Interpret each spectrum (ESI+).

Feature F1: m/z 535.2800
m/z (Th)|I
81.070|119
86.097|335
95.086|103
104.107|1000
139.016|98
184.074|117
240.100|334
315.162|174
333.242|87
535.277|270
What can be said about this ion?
By mass alone: 104.107 C5H14NO+, 95.086 C7H11+, 86.097 C5H12N+, 81.070 C6H9+. Possible markers: 104.107 (choline). It comes off at 9.4 min.

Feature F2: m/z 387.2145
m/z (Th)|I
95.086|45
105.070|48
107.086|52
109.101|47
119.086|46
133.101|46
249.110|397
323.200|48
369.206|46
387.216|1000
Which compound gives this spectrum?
By mass alone: 119.086 C9H11+, 109.101 C8H13+, 107.086 C8H11+, 105.070 C8H9+, 95.086 C7H11+. It comes off at 9.6 min.

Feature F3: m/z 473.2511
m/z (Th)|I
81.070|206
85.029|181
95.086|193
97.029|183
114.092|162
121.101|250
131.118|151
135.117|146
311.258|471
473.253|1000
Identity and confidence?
By mass alone: 135.117 C10H15+, 131.118 C6H15N2O+, 121.101 C9H13+, 114.092 C6H12NO+, 97.029 C5H5O2+, 95.086 C7H11+, 85.029 C4H5O2+, 81.070 C6H9+. It comes off at 9.7 min.

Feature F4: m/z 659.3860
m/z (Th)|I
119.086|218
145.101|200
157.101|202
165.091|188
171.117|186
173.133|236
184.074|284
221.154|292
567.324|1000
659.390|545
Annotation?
By mass alone: 173.133 C13H17+, 171.117 C13H15+, 119.086 C9H11+. It comes off at 9.7 min.

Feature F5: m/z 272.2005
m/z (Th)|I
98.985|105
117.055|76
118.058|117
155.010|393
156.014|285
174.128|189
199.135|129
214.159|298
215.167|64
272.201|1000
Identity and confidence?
By mass alone: 174.128 C12H16N+. It comes off at 9.8 min.

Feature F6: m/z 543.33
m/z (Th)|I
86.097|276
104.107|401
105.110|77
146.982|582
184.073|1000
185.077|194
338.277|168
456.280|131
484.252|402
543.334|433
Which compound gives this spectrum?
Ion formula probably C28H49NO7P+. The selected precursor is its M+1 isotope peak. (p = 0.57). It comes off at 9.9 min.

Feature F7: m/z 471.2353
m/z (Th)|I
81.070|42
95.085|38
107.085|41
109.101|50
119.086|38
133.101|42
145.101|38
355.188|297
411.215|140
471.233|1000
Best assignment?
By mass alone: 119.086 C9H11+, 109.101 C8H13+, 107.085 C8H11+, 95.085 C7H11+, 81.070 C6H9+. It comes off at 10.0 min.

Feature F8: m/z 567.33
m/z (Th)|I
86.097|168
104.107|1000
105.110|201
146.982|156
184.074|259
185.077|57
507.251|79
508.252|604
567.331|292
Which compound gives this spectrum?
By mass alone: 104.107 C5H14NO+, 86.097 C5H12N+. Possible markers: 104.107 (choline). It comes off at 10.0 min.

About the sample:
Source given for the study: environmental samples
MS platform: Q Exactive
Study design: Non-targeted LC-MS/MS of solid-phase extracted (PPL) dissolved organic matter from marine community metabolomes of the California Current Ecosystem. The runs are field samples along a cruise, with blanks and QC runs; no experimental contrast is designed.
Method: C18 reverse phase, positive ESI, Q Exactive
Material: seawater dissolved organic matter
Latitude and longitude as deposited: 34.85 N, 121.45 W
Extract: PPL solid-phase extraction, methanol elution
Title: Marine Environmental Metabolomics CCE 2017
